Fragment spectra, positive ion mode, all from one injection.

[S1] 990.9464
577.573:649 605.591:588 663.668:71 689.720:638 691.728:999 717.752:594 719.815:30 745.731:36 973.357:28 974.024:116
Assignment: Composition C63H124NO6+; not identified further. Class: Glycerolipids. A better scan would help confirm this. Confidence 0.97. RT = 1832 s.
Peaks: 605.591: C40H77O3+; 663.668: C44H87O3+; 689.720: C47H93O2+; 717.752: C49H97O2+

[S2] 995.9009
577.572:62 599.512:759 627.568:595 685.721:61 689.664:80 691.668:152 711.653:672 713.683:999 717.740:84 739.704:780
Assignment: Ion formula probably C65H119O6+. A better scan would help confirm this. RT = 1834 s

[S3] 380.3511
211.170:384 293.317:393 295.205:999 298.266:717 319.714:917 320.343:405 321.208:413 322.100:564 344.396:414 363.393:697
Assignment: Ion formula probably C22H47NNaO2+. This ion alone may not settle the call. RT = 1839 s

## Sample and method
Species: Homo sapiens
Acquired on: LTQ Orbitrap Velos
Sample metadata: material: cells; time: 48 h; strain: HEK293T; treatment: viral protein orf9c plasmid
Study: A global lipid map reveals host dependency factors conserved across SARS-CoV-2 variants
